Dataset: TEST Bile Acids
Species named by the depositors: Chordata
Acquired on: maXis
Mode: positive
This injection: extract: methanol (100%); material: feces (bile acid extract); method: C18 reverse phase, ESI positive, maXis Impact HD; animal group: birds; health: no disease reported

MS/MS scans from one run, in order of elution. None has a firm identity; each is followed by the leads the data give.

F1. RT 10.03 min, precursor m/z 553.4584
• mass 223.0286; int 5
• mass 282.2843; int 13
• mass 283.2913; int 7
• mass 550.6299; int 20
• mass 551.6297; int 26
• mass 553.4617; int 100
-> The ion is C35H62NaO3+. Another ion of the same compound would help confirm this.

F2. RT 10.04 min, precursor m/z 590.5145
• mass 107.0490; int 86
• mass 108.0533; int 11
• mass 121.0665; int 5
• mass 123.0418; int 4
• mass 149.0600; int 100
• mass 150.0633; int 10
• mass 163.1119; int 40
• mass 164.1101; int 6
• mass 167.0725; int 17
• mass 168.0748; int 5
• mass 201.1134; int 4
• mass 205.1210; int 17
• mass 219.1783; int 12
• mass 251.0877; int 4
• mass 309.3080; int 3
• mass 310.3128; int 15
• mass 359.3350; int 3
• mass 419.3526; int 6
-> Candidate ion formulas, none certain: C37H68NO4+, score 0.76. If C37H68NO4+: fragment formulas: 419.3526 C27H47O3+, 163.1119 C11H15O+, 149.0600 C9H9O2+, 107.0490 C7H7O+.

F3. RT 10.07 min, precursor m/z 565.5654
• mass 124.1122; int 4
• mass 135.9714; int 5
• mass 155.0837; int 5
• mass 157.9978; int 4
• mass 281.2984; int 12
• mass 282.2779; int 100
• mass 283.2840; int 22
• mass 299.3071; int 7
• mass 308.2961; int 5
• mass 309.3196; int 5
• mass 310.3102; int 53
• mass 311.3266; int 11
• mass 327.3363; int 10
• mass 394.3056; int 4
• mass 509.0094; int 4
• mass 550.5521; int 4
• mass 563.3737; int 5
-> Tentative composition C36H73N2O2+. This scan alone may not settle the call.

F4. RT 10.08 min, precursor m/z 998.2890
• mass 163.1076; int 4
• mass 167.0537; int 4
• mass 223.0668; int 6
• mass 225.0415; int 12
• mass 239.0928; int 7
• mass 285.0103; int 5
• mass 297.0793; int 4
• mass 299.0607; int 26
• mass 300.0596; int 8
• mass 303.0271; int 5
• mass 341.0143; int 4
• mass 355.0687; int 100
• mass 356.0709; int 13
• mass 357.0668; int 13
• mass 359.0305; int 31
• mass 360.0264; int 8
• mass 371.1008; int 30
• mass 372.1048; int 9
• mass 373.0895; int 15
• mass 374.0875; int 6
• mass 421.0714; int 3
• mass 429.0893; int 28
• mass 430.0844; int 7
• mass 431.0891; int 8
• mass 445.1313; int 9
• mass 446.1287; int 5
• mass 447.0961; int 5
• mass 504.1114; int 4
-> Likely siloxane background ion.

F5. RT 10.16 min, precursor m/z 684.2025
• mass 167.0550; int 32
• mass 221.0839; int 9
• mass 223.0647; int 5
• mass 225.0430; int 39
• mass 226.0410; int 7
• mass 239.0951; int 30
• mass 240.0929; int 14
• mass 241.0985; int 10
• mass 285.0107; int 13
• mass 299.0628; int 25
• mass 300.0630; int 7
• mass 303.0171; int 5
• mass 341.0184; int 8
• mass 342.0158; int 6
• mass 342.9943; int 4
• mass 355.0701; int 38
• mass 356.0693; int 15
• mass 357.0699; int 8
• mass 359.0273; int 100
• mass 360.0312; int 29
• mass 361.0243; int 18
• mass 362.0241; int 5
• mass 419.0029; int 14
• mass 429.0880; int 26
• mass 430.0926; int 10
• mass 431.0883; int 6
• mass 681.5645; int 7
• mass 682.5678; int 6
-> Likely siloxane background ion.

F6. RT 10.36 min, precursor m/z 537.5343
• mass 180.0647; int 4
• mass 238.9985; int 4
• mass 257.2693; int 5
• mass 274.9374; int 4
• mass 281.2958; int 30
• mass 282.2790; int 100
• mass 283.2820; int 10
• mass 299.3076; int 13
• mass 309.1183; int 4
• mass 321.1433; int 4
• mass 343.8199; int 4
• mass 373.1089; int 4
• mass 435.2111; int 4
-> Tentatively N-[2-(hexadecanoylamino)ethyl]hexadecanamide, CCCCCCCCCCCCCCCC(=O)NCCNC(=O)CCCCCCCCCCCCCCC or a related isomer (C34H68N2O2, [M+H]+). Likely class: Fatty Acyls. This scan alone may not settle the call.
Candidates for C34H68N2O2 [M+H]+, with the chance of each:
N-[2-(hexadecanoylamino)ethyl]hexadecanamide, CCCCCCCCCCCCCCCC(=O)NCCNC(=O)CCCCCCCCCCCCCCC: 0.67
none of these: 0.33
Peak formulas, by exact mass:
m/z 282.2790 C18H36NO+
m/z 281.2958 C18H37N2+

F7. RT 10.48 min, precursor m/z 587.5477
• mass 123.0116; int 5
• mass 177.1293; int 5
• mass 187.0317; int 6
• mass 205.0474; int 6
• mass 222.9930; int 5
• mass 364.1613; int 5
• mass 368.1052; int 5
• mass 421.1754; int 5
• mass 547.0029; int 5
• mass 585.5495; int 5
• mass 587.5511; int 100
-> The ion is C36H72N2NaO2+. Another ion of the same compound would help confirm this.

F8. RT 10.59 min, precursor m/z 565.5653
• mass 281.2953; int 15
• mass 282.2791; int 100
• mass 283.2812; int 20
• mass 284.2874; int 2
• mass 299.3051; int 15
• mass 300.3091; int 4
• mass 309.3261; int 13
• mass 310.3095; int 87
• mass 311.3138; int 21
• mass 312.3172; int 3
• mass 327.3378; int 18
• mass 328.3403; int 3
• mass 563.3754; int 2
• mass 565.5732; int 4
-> Likely N-[2-(hexadecanoylamino)ethyl]octadecanamide, CCCCCCCCCCCCCCCCCC(=O)NCCNC(=O)CCCCCCCCCCCCCCC or a close isomer (C36H72N2O2, [M+H]+). Likely class: Fatty Acyls.
Candidates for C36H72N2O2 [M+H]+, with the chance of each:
N-[2-(hexadecanoylamino)ethyl]octadecanamide, CCCCCCCCCCCCCCCCCC(=O)NCCNC(=O)CCCCCCCCCCCCCCC: 0.73
none of these: 0.27
Peak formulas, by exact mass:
m/z 565.5732 precursor
m/z 327.3378 C20H43N2O+
m/z 310.3095 C20H40NO+
m/z 309.3261 C20H41N2+
m/z 299.3051 C18H39N2O+
m/z 282.2791 C18H36NO+
m/z 281.2953 C18H37N2+

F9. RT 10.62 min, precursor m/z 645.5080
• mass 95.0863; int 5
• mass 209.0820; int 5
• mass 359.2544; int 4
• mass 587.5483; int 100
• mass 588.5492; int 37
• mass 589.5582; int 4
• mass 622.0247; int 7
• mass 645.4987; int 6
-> Likely inorganic or metal-containing ion. This scan alone may not settle the call.

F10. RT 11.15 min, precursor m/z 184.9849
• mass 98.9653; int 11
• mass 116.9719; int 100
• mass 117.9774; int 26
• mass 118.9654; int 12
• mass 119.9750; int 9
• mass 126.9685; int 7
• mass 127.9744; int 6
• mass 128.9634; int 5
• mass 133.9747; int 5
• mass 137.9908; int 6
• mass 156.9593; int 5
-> Likely inorganic or metal-containing ion.

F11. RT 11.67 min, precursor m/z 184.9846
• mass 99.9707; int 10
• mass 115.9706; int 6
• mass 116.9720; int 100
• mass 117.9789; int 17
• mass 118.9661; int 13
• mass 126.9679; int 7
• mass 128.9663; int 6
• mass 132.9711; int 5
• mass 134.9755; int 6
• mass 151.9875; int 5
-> Likely inorganic or metal-containing ion.

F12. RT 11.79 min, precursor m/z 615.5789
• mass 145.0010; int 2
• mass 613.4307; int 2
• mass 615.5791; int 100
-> The ion is C38H76N2NaO2+. Another ion of the same compound would help confirm this.

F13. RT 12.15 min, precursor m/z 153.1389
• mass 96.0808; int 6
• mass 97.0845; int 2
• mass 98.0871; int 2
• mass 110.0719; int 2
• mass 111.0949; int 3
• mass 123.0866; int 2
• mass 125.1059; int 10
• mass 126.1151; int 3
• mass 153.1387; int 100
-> The ion is C9H17N2+. This scan alone may not settle the call.

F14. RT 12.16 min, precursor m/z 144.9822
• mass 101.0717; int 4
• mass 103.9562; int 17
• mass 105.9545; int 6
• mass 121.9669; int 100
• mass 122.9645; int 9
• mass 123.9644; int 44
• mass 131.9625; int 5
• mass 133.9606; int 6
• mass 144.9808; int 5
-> Likely inorganic or metal-containing ion.

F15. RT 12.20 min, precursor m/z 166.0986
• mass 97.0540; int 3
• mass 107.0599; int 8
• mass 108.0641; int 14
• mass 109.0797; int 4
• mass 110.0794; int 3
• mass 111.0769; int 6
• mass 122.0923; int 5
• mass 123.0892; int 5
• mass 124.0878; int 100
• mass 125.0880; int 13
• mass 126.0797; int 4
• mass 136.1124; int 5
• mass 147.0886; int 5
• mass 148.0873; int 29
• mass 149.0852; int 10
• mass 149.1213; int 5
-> Mass differences fit H2O to 148.0873, C2H2O to 124.0878. Low-mass fragments fit 148.0873 C8H10N3+, 107.0599 C6H7N2+.
